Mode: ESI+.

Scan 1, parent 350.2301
#1 [95.086,4] = C7H11+
#2 [107.086,5] = C8H11+
#3 [121.101,6]
#4 [269.190,5]
#5 [297.185,5]
#6 [315.159,6]
#7 [315.195,10]
#8 [333.170,11]
#9 [333.206,9]
#10 [350.231,100] = precursor
Call: Ion formula C18H33NNaO4+; adduct and structure open. This ion alone may not settle the call. Eluted at 8.9 min.

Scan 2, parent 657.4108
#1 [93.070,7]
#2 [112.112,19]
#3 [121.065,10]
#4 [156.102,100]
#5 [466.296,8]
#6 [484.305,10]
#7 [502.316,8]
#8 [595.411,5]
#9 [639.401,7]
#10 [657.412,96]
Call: Candidate ion formulas, none certain: C37H57N2O8+ (94% of fragment height). The first would be C37H56N2O8 as [M+H]+. Under C37H57N2O8+: assigned ions: 639.401 C37H55N2O7+, 595.411 C36H55N2O5+, 502.316 C29H44NO6+, 484.305 C29H42NO5+, 466.296 C29H40NO4+, 156.102 C8H14NO2+, 121.065 C8H9O+, 112.112 C7H14N+, 93.070 C7H9+. Eluted at 9.0 min.

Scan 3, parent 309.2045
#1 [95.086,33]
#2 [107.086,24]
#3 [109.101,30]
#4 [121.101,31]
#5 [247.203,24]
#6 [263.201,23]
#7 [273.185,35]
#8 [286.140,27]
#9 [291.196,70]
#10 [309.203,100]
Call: Neutral losses: H2O to 291.196, 2 H2O to 273.185, CH2O2 to 263.201. Low-mass fragments fit 109.101 C8H13+, 107.086 C8H11+, 95.086 C7H11+. Eluted at 9.1 min.

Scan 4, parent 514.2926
#1 [86.097,13] = C5H12N+
#2 [112.112,13] = C7H14N+
#3 [125.000,7] = C2H6O4P+
#4 [184.073,100] = C5H15NO4P+
#5 [398.305,5]
#6 [496.282,11] = C26H43NO6P+ (loss of H2O)
#7 [514.292,7] = precursor
Call: Tentatively the lipid LPC 18:5 (C26H44NO7P, [M+H]+). Eluted at 9.2 min.

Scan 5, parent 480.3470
#1 [125.096,2]
#2 [151.075,2] = C9H11O2+
#3 [184.074,2]
#4 [214.159,9] = C15H20N+
#5 [227.127,2]
#6 [229.182,12] = C16H23N+•
#7 [230.190,2]
#8 [399.238,3]
#9 [436.357,50] = C30H46NO+ (loss of CO2)
#10 [480.347,100] = precursor
Call: Tentative composition C31H46NO3+. Eluted at 9.4 min.
Ranked candidates for C31H45NO3 [M+H]+: CC1(C)CCC2(C(=O)O)CCC3(C)C(=CCC4C5(C)Cc6cnoc6C(C)(C)C5CCC43C)C2C1 (27%); CC1CCC2(C(=O)O)CCC3(C)C(=CCC4C5(C)Cc6cnoc6C(C)(C)C5CCC43C)C2C1C (14%); not listed (59%)

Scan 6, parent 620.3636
#1 [97.102,32] = C7H13+
#2 [125.096,50] = C8H13O+
#3 [153.091,19] = C9H13O2+
#4 [171.102,18] = C9H15O3+
#5 [189.112,48] = C9H17O4+
#6 [227.128,100] = C12H19O4+
#7 [397.222,51] = C21H33O7+
#8 [415.233,64] = C21H35O8+
#9 [567.318,21] = C30H47O10+ (loss of 2 H2O + NH3)
#10 [585.329,20] = C30H49O11+ (loss of H2O + NH3)
Call: Tentative composition C30H54NO12+. Eluted at 9.6 min.

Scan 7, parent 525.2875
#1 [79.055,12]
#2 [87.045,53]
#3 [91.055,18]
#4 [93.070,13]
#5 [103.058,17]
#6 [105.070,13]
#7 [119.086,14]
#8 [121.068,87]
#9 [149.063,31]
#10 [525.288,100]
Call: Candidate ion formulas, none certain: C28H45O7S+ (95% of fragment height). The first would be C28H44O7S as [M+H]+. Under C28H45O7S+: fragments: 149.063 C6H13O2S+, 121.068 C5H13OS+, 119.086 C9H11+, 105.070 C8H9+, 103.058 C5H11S+, 93.070 C7H9+, 91.055 C7H7+, 87.045 C4H7O2+, 79.055 C6H7+. Eluted at 9.6 min.

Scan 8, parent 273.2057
#1 [81.070,71] = C6H9+ (loss of C9H20O4)
#2 [95.086,100] = C7H11+ (loss of C8H18O4)
#3 [107.086,48] = C8H11+ (loss of C7H18O4)
#4 [109.102,66] = C8H13+ (loss of C7H16O4)
#5 [121.101,79]
#6 [135.117,75] = C10H15+ (loss of C5H14O4)
#7 [191.179,83] = C14H23+ (loss of CH6O4)
#8 [209.190,48] = C14H25O+ (loss of CH2O2 + H2O)
#9 [238.188,69]
#10 [273.207,88] = precursor
Call: [M+H]+ of C15H28O4; a weak lead is Pentadecanedioic acid, O=C(O)CCCCCCCCCCCCCC(=O)O or something close to it. Likely class: Fatty Acyls. Eluted at 9.7 min.
Ranked candidates for C15H28O4 [M+H]+: Pentadecanedioic acid, O=C(O)CCCCCCCCCCCCCC(=O)O (41%); not listed (59%)

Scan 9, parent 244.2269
#1 [81.070,22] = C6H9+ (loss of C8H21NO2)
#2 [85.102,17] = C6H13+ (loss of C8H17NO2)
#3 [95.086,48] = C7H11+ (loss of C7H19NO2)
#4 [99.081,20] = C6H11O+ (loss of C8H19NO)
#5 [109.102,37] = C8H13+ (loss of C6H17NO2)
#6 [123.117,20] = C9H15+ (loss of C5H15NO2)
#7 [190.167,20]
#8 [226.216,25] = C14H28NO+ (loss of H2O)
#9 [227.200,100] = C14H27O2+ (loss of NH3)
#10 [244.226,65] = precursor
Call: [M+H]+ of C14H29NO2; a weak lead is N-lauroylethanolamine, CCCCCCCCCCCC(=O)NCCO or something close to it. Eluted at 9.8 min.

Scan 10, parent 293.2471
#1 [81.070,92] = C6H9+
#2 [93.070,32] = C7H9+
#3 [95.086,100] = C7H11+ (loss of C12H22O2)
#4 [107.086,31] = C8H11+ (loss of C11H22O2)
#5 [109.102,67] = C8H13+ (loss of C11H20O2)
#6 [119.086,29] = C9H11+ (loss of C10H22O2)
#7 [121.101,37]
#8 [123.117,35] = C9H15+ (loss of C10H18O2)
#9 [135.117,31] = C10H15+ (loss of C9H18O2)
#10 [275.201,59]
Call: Ion formula C19H33O2+; adduct and structure open. Likely class: Fatty Acyls. A better scan would help confirm this. Eluted at 9.9 min.

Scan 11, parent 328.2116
#1 [95.086,25] = C7H11+
#2 [109.102,19] = C8H13+
#3 [121.101,23]
#4 [167.107,29] = C10H15O2+ (loss of C7H15NO3)
#5 [209.117,38] = C12H17O3+ (loss of C5H13NO2)
#6 [227.128,66] = C12H19O4+ (loss of C5H11NO)
#7 [275.200,48]
#8 [293.211,100]
#9 [311.185,40] = C17H27O5+ (loss of NH3)
#10 [311.222,20]
Call: Tentative composition C17H30NO5+. Eluted at 9.9 min.

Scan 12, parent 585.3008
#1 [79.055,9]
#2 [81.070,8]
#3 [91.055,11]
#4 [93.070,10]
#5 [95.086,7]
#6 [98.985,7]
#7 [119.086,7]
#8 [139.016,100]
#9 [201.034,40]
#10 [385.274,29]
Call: Low-mass fragments fit 119.086 C9H11+, 95.086 C7H11+, 93.070 C7H9+, 91.055 C7H7+, 81.070 C6H9+. Eluted at 9.9 min.

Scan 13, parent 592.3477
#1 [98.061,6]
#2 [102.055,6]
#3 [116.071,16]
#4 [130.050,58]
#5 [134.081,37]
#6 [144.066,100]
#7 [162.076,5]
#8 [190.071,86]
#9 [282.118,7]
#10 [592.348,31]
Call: Candidate ion formulas, none certain: C32H50NO9+ (100% of fragment height). Under C32H50NO9+: assigned ions: 282.118 C10H20NO8+, 190.071 C7H12NO5+, 162.076 C6H12NO4+. Eluted at 10.0 min.

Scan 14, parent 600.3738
#1 [109.102,54] = C8H13+
#2 [137.096,7] = C9H13O+
#3 [155.107,14] = C9H15O2+
#4 [181.050,10] = C9H9O4+
#5 [209.117,38] = C12H17O3+
#6 [237.112,100] = C13H17O4+
#7 [273.169,16] = C14H25O5+
#8 [293.175,41] = C17H25O4+
#9 [411.237,11] = C22H35O7+ (loss of C9H19NO3)
#10 [565.337,61] = C31H49O9+ (loss of H2O + NH3)
Call: C31H54NO10+; most likely C31H50O10 as [M+NH4]+. No structure assigned. Eluted at 10.2 min.

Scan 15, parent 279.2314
#1 [81.070,55] = C6H9+ (loss of C12H22O2)
#2 [93.070,26] = C7H9+ (loss of C11H22O2)
#3 [95.086,80] = C7H11+ (loss of C11H20O2)
#4 [107.086,45] = C8H11+ (loss of C10H20O2)
#5 [109.102,51] = C8H13+ (loss of C10H18O2)
#6 [121.101,36]
#7 [123.117,27] = C9H15+ (loss of C9H16O2)
#8 [135.117,27] = C10H15+ (loss of C8H16O2)
#9 [237.175,75]
#10 [279.232,100] = precursor
Call: Probably FA 18:3, C18H30O2, as [M+H]+. Eluted at 10.4 min.

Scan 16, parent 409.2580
#1 [81.070,43] = C6H9+
#2 [95.086,52] = C7H11+
#3 [107.086,28] = C8H11+
#4 [109.102,40] = C8H13+
#5 [121.101,29]
#6 [137.096,32] = C9H13O+
#7 [209.117,69] = C12H17O3+
#8 [237.112,100] = C13H17O4+ (loss of C10H20O2)
#9 [347.292,93]
#10 [373.311,38]
Call: Tentative composition C23H37O6+. Eluted at 10.5 min.

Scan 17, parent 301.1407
#1 [81.070,15] = C6H9+
#2 [95.086,17] = C7H11+
#3 [107.086,9] = C8H11+ (loss of C8H11NaO4)
#4 [109.102,13] = C8H13+ (loss of C8H9NaO4)
#5 [121.101,10]
#6 [123.044,19] = C7H7O2+ (loss of C9H15NaO2)
#7 [135.117,9] = C10H15+ (loss of C6H7NaO4)
#8 [165.055,16] = C9H9O3+ (loss of C7H13NaO)
#9 [283.117,11]
#10 [301.141,100] = precursor
Call: C16H22NaO4+; most likely C16H22O4 as [M+Na]+. No structure assigned. Eluted at 10.6 min.

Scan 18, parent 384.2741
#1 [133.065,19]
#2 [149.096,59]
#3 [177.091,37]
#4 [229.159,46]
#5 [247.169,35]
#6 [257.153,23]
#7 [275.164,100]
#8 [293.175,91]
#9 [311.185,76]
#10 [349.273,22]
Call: C21H38NO5+; most likely C21H34O5 as [M+NH4]+. No structure assigned. Much of the strong signal is not assigned to this ion. Eluted at 10.6 min.

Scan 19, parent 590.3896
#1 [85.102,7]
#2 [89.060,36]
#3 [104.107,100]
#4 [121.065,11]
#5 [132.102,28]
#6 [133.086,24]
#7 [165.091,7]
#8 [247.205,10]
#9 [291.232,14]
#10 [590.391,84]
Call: Candidate ion formulas, none certain: C30H56NO10+ (97% of fragment height). Under C30H56NO10+: main product ions: 291.232 C19H31O2+, 247.205 C17H27O+, 165.091 C10H13O2+, 121.065 C8H9O+, 89.060 C4H9O2+, 85.102 C6H13+. Eluted at 10.6 min.

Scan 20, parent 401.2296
#1 [81.070,15] = C6H9+
#2 [83.086,11] = C6H11+
#3 [95.086,18] = C7H11+
#4 [97.102,10] = C7H13+
#5 [109.101,14] = C8H13+
#6 [121.101,10]
#7 [135.117,9] = C10H15+
#8 [347.294,11]
#9 [366.308,8]
#10 [401.228,100] = precursor
Call: Tentative composition C22H34NaO5+. Eluted at 10.7 min.

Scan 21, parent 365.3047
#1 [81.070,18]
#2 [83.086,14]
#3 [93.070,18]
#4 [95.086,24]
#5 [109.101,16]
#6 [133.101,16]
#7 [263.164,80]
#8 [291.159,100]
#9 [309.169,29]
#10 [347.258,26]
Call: Ion formula C23H41O3+; adduct and structure open. Much of the strong signal is not assigned to this ion. Eluted at 10.7 min.

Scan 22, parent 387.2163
#1 [81.070,39] = C6H9+
#2 [95.086,52] = C7H11+
#3 [107.050,30] = C7H7O+
#4 [109.102,38] = C8H13+
#5 [167.070,28] = C9H11O3+
#6 [313.143,37] = C19H21O4+ (loss of C4H10O)
#7 [331.152,100]
#8 [334.282,52]
#9 [352.293,57]
#10 [369.205,72]
Call: Ion formula C23H31O5+; adduct and structure open. Eluted at 10.8 min.

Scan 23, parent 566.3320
#1 [165.091,14] = C10H13O2+
#2 [179.143,18] = C12H19O+
#3 [207.138,57] = C13H19O2+
#4 [209.081,23] = C11H13O4+
#5 [223.097,13] = C12H15O4+
#6 [237.112,23] = C13H17O4+
#7 [251.091,100] = C13H15O5+
#8 [269.102,17] = C13H17O6+
#9 [293.175,15] = C17H25O4+
#10 [475.233,33]
Call: Tentative composition C30H48NO9+. Eluted at 10.8 min.

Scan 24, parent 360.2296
#1 [81.070,4]
#2 [85.065,2]
#3 [91.055,5] = C7H7+
#4 [95.086,4] = C7H11+
#5 [109.102,3]
#6 [127.016,2]
#7 [203.047,77] = C8H12O4P+ (loss of C10H23N)
#8 [268.299,3]
#9 [273.125,100] = C13H22O4P+ (loss of C5H13N)
#10 [343.203,19] = C18H32O4P+ (loss of NH3)
Call: Tentative composition C18H35NO4P+. Eluted at 10.8 min.
Ranked candidates for C18H31O4P [M+NH4]+: CCC(C)(C)c1ccc(OP(=O)(OC)OC)c(C(C)(C)CC)c1 (in silico) (18%); not listed (82%)

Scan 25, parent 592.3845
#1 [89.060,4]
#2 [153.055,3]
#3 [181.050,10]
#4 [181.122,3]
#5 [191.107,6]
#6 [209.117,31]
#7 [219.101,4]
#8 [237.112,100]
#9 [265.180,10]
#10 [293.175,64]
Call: Candidate ion formulas, none certain: C33H54NO8+ (95% of fragment height). Under C33H54NO8+: fragment formulas: 293.175 C17H25O4+, 265.180 C16H25O3+, 237.112 C13H17O4+, 209.117 C12H17O3+, 191.107 C12H15O2+, 181.050 C9H9O4+. Eluted at 10.8 min.

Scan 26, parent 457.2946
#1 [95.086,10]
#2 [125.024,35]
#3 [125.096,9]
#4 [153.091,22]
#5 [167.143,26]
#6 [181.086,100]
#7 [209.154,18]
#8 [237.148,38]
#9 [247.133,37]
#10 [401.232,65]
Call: Candidate ion formulas, none certain: C28H41O5+ (94% of fragment height). Under C28H41O5+: peaks explained: 401.232 C24H33O5+, 247.133 C15H19O3+, 237.148 C14H21O3+, 209.154 C13H21O2+, 181.086 C10H13O3+, 167.143 C11H19O+, 153.091 C9H13O2+, 125.096 C8H13O+, 125.024 C6H5O3+, 95.086 C7H11+. Neutral losses: C4H8 to 401.232. Eluted at 10.8 min.

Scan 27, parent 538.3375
#1 [95.086,28] = C7H11+
#2 [107.086,32] = C8H11+
#3 [109.102,27] = C8H13+
#4 [121.101,26]
#5 [153.091,44] = C9H13O2+
#6 [167.107,93] = C10H15O2+
#7 [185.117,100] = C10H17O3+
#8 [207.138,46] = C13H19O2+
#9 [209.117,22] = C12H17O3+
#10 [237.112,27] = C13H17O4+
Call: Tentative composition C29H48NO8+. Eluted at 10.9 min.

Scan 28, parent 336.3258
#1 [81.070,41] = C6H9+
#2 [83.086,25] = C6H11+
#3 [85.102,22] = C6H13+
#4 [89.060,100]
#5 [95.086,50] = C7H11+
#6 [97.102,26] = C7H13+
#7 [109.102,34] = C8H13+
#8 [133.086,26]
#9 [151.097,68]
#10 [319.302,31]
Call: Tentative composition C22H42NO+. Eluted at 10.9 min.

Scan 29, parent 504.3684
#1 [255.138,10] = C17H19O2+
#2 [287.200,10] = C19H27O2+
#3 [311.200,8]
#4 [329.211,8] = C21H29O3+ (loss of C9H21NO2)
#5 [339.268,11] = C24H35O+ (loss of C6H15NO4)
#6 [343.263,10] = C23H35O2+ (loss of C7H15NO3)
#7 [381.315,9] = C27H41O+ (loss of C3H9NO4)
#8 [385.274,36] = C25H37O3+ (loss of C5H13NO2)
#9 [399.326,12] = C27H43O2+ (loss of C3H7NO3)
#10 [441.336,100] = C29H45O3+ (loss of CH5NO2)
Call: Tentative composition C30H50NO5+. Eluted at 11.0 min.

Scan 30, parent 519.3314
#1 [109.102,14] = C8H13+
#2 [121.101,13]
#3 [137.096,31] = C9H13O+
#4 [153.091,95] = C9H13O2+
#5 [209.117,78] = C12H17O3+
#6 [209.153,53] = C13H21O2+
#7 [237.112,100] = C13H17O4+
#8 [255.122,16]
#9 [293.175,27] = C17H25O4+
#10 [311.185,16] = C17H27O5+
Call: C30H47O7+; most likely C30H46O7 as [M+H]+. No structure assigned. Eluted at 11.0 min.

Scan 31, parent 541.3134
#1 [81.070,6] = C6H9+
#2 [85.077,6]
#3 [87.092,16]
#4 [95.086,7] = C7H11+
#5 [109.102,9] = C8H13+
#6 [121.102,5]
#7 [333.167,73] = C17H26NaO5+
#8 [411.238,10] = C22H35O7+ (loss of C8H11Na)
#9 [429.249,6]
#10 [541.312,100] = precursor
Call: Tentative composition C30H46NaO7+. Eluted at 11.0 min.

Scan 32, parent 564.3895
#1 [81.071,19] = C6H9+
#2 [95.086,21] = C7H11+
#3 [153.091,59] = C9H13O2+
#4 [209.117,52] = C12H17O3+
#5 [209.153,26]
#6 [237.112,100] = C13H17O4+
#7 [249.185,65] = C16H25O2+
#8 [291.195,58] = C18H27O3+
#9 [293.174,45]
#10 [311.185,25] = C17H27O5+
Call: Tentative composition C32H54NO7+. Eluted at 11.0 min.

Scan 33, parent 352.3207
#1 [81.070,70] = C6H9+
#2 [83.086,26] = C6H11+
#3 [95.086,83] = C7H11+
#4 [97.102,20] = C7H13+
#5 [109.102,49] = C8H13+
#6 [121.101,17]
#7 [123.117,26] = C9H15+
#8 [317.283,18] = C22H37O+ (loss of H2O + NH3)
#9 [335.294,100] = C22H39O2+ (loss of NH3)
#10 [352.321,19] = precursor
Call: Tentatively the lipid FA 22:3 (C22H38O2, [M+NH4]+). Eluted at 11.0 min.

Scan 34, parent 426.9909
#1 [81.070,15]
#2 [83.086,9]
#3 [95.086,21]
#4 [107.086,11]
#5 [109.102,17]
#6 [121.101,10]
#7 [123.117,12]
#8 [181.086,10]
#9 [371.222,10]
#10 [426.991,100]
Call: Low-mass fragments fit 123.117 C9H15+, 109.102 C8H13+, 107.086 C8H11+, 95.086 C7H11+, 83.086 C6H11+, 81.070 C6H9+. Eluted at 11.1 min.

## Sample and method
Source given for the study: environmental samples
MS platform: Q Exactive
Sample metadata: material: seawater extracted on PPL resin; dose: 100 ng; storage ph: 7; time: 20 h; setting: coastal seawater pier; treatment: xenobiotic mix spike
Data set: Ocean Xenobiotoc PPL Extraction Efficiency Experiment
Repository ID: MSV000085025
